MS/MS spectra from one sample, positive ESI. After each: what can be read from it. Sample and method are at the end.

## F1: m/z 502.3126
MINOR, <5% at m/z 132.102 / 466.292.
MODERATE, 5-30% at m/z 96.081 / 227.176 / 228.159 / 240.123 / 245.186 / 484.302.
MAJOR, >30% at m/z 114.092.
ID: Low-mass fragments fit 114.092 C6H12NO+, 96.081 C6H10N+. Eluted at 235 s.

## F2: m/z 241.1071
MINOR, <5% at m/z 163.075 / 210.149.
MODERATE, 5-30% at m/z 96.081 / 114.092 / 135.081 [C9H11O+] / 195.102 [C11H15O3+ loss of CH2O2].
MAJOR, >30% at m/z 181.086 [C10H13O3+ loss of C2H4O2].
ID: Ion C12H17O5+, likely [M+H]+ of C12H16O5; structure open. Estimated probability 0.88. Eluted at 237 s.

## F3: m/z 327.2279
MINOR, <5% at m/z 86.061 / 228.160.
MODERATE, 5-30% at m/z 96.081 [C6H10N+] / 101.060 [C5H9O2+] / 114.055 [C5H8NO2+] / 114.092 [C6H12NO+] / 118.087 [C5H12NO2+] / 182.118 [C10H16NO2+] / 210.113 [C11H16NO3+] / 327.229 [C17H31N2O4+ (precursor)].
MAJOR, >30% at m/z 100.076 [C5H10NO+].
ID: Best ion formula, uncertain: C17H31N2O4+. Estimated probability 0.69. Eluted at 236 s.

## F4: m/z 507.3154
MINOR, <5% at m/z 77.968 / 95.049 [C6H7O+] / 109.064 [C7H9O+] / 119.050 [C8H7O+] / 135.080 [C9H11O+] / 145.102 [C11H13+] / 161.096 / 223.112 [C16H15O+] / 297.112 / 303.320 / 309.149 / 461.310.
MODERATE, 5-30% at m/z 74.097 [C4H12N+] / 114.092 [C6H12NO+] / 405.248 [C19H34N4NaO4+] / 475.289.
MAJOR, >30% at m/z 389.252 / 507.316 [C24H44N4NaO6+ (precursor)].
ID: Ion C24H44N4NaO6+, likely [M+Na]+ of C24H44N4O6; structure open. This ion alone may not settle the call. Estimated probability 0.87. Eluted at 240 s.

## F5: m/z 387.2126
MINOR, <5% at m/z 69.071 [C5H9+] / 111.045 / 141.102 [C7H13N2O+] / 242.140.
MODERATE, 5-30% at m/z 96.081 [C6H10N+] / 100.076 [C5H10NO+] / 128.107 [C7H14NO+] / 132.102 [C6H14NO2+] / 224.128 [C12H18NO3+] / 228.160 [C12H22NO3+] / 238.108 [C12H16NO4+] / 242.176 [C13H24NO3+] / 255.170 [C13H23N2O3+].
MAJOR, >30% at m/z 114.092 [C6H12NO+].
ID: Best ion formula, uncertain: C18H31N2O7+. Estimated probability 0.56. Eluted at 248 s.

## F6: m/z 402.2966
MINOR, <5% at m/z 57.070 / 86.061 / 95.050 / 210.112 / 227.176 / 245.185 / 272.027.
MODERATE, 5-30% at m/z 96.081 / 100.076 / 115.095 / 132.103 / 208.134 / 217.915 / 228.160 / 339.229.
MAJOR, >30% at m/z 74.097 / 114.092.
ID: Ranked ion formulas (unconfirmed): C20H40N3O5+ 0.16. Low-mass fragments fit 132.103 C6H14NO2+, 114.092 C6H12NO+, 100.076 C5H10NO+, 96.081 C6H10N+, 74.097 C4H12N+. Eluted at 231 s.

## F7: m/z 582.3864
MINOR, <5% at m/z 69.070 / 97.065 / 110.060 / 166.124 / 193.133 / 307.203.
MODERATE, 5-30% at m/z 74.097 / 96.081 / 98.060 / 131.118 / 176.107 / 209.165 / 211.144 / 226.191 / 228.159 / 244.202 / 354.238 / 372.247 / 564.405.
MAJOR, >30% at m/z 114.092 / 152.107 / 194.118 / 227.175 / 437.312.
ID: Ranked ion formulas (unconfirmed): C29H52N5O7+ 0.22. Low-mass fragments fit 152.107 C9H14NO+, 131.118 C6H15N2O+, 114.092 C6H12NO+, 98.060 C5H8NO+, 96.081 C6H10N+, 74.097 C4H12N+. Eluted at 240 s.

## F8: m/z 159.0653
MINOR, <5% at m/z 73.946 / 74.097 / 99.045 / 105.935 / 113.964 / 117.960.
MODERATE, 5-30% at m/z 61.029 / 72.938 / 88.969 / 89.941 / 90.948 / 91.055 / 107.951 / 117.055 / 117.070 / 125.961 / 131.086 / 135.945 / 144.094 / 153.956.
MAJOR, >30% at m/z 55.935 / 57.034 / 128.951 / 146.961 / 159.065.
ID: Best ion formula, uncertain: C7H11O4+. Much of the strong signal is not assigned to this ion. Eluted at 247 s.

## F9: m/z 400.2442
MINOR, <5% at m/z 159.113 [C7H15N2O2+].
MODERATE, 5-30% at m/z 69.071 [C5H9+] / 96.081 [C6H10N+] / 209.165 [C12H21N2O+] / 227.176 [C12H23N2O2+] / 228.160 [C12H22NO3+].
MAJOR, >30% at m/z 114.092 [C6H12NO+] / 255.170 [C13H23N2O3+].
ID: Best ion formula, uncertain: C19H34N3O6+. This ion alone may not settle the call. Estimated probability 0.88. Eluted at 227 s.

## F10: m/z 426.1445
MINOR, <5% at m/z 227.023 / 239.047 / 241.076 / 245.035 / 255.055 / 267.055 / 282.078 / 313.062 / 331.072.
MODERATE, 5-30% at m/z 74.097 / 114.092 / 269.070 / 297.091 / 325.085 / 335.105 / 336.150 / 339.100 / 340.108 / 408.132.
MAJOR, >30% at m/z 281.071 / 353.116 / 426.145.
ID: Ranked ion formulas (unconfirmed): C21H26NNaO5P+ 0.56. If right, neutral C21H26NO5P, [M+Na]+. If C21H26NNaO5P+: fragment formulas: 340.108 C17H20NNaO3P+, 335.105 C17H20O5P+, 331.072 C15H17NaO5P+, 313.062 C15H15NaO4P+, 239.047 C11H12O4P+, 114.092 C6H12NO+, 74.097 C4H12N+. Eluted at 227 s.

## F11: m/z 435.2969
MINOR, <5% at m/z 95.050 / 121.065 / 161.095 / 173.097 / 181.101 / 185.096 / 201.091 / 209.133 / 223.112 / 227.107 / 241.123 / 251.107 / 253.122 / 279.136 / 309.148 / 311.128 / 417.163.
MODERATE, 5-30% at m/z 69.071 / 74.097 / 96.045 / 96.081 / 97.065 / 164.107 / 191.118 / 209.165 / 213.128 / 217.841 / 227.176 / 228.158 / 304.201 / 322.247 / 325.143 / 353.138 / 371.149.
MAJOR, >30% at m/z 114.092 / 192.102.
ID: Low-mass fragments fit 114.092 C6H12NO+, 97.065 C6H9O+, 96.081 C6H10N+, 96.045 C5H6NO+, 74.097 C4H12N+. Eluted at 231 s.

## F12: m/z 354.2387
MINOR, <5% at m/z 74.097 / 131.118 / 195.149.
MODERATE, 5-30% at m/z 69.071 [C5H9+] / 100.076 [C5H10NO+] / 111.044 [C6H7O2+] / 196.133 [C11H18NO2+] / 206.117 [C12H16NO2+] / 210.149 [C12H20NO2+] / 223.144 [C12H19N2O2+] / 227.175 [C12H23N2O2+] / 228.160 [C12H22NO3+] / 354.235.
MAJOR, >30% at m/z 96.081 [C6H10N+] / 114.092 [C6H12NO+] / 128.071 [C6H10NO2+] / 224.128 [C12H18NO3+].
ID: Ion C18H32N3O4+, likely [M+H]+ of C18H31N3O4; structure open. Estimated probability 0.72. Eluted at 229 s.
Chance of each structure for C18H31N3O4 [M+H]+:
  O=C1CCCCCNC(=O)CCCCC(=O)NC(=O)CCCCCN1 (in silico), p=17%
  other, p=83%

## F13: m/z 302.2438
MINOR, <5% at m/z 57.034 / 112.075 / 126.091 [C7H12NO+] / 140.071 / 145.101 [C11H13+] / 182.104 / 210.113 / 214.128 / 218.122 / 256.144 / 284.132.
MODERATE, 5-30% at m/z 57.071 [C4H9+] / 67.055 [C5H7+] / 69.071 [C5H9+] / 81.070 [C6H9+] / 82.074 / 95.049 [C6H7O+] / 96.081 [C6H10N+] / 97.065 [C6H9O+] / 97.084 / 107.049 [C7H7O+] / 107.086 [C8H11+] / 115.095 / 119.086 [C9H11+] / 127.076 [C7H11O2+] / 127.095 / 143.086 [C11H11+] / 157.098 [C7H13N2O2+] / 158.102 / 209.138 / 217.827 / 238.164 / 256.101 / 302.248 [C15H32N3O3+ (precursor)].
MAJOR, >30% at m/z 74.097 [C4H12N+] / 114.092 [C6H12NO+].
ID: Best ion formula, uncertain: C15H32N3O3+. This ion alone may not settle the call. Estimated probability 0.56. Eluted at 232 s.

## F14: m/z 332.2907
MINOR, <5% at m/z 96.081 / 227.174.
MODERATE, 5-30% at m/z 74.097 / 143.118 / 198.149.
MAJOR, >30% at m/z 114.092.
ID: Ranked ion formulas (unconfirmed): C17H38N3O3+ 0.09. Low-mass fragments fit 143.118 C7H15N2O+, 114.092 C6H12NO+, 74.097 C4H12N+. Eluted at 241 s.

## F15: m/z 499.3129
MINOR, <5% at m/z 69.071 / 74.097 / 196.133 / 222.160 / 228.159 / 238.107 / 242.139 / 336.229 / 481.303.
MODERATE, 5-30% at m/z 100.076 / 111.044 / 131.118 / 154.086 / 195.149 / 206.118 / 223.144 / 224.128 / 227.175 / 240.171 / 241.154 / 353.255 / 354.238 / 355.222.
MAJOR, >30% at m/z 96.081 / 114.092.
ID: Low-mass fragments fit 131.118 C6H15N2O+, 114.092 C6H12NO+, 111.044 C6H7O2+, 100.076 C5H10NO+, 96.081 C6H10N+. Eluted at 237 s.

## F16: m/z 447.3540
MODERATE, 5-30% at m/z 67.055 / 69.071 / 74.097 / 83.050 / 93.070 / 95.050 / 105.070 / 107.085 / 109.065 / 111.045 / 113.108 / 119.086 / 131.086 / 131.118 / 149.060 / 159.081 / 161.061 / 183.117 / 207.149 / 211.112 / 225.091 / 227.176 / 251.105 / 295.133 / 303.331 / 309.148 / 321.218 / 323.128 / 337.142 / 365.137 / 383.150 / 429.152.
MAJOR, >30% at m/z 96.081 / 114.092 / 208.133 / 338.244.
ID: Low-mass fragments fit 131.118 C6H15N2O+, 131.086 C10H11+, 119.086 C9H11+, 114.092 C6H12NO+, 113.108 C6H13N2+, 111.045 C6H7O2+, 109.065 C7H9O+, 107.085 C8H11+, 105.070 C8H9+, 96.081 C6H10N+, 95.050 C6H7O+, 93.070 C7H9+, 83.050 C5H7O+, 74.097 C4H12N+, 67.055 C5H7+. Eluted at 240 s.

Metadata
Source given for the study: environmental samples
Mass spectrometer: Q Exactive HF
Preparation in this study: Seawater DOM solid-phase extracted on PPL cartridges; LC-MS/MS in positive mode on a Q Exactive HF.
This injection: material: seawater dissolved organic matter; setting: incubation experiment E1; extract: PPL solid-phase extraction; method: LC-MS/MS positive mode, Q Exactive HF
Study: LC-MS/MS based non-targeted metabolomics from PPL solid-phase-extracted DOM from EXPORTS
Tags: DOM, LC-MS/MS
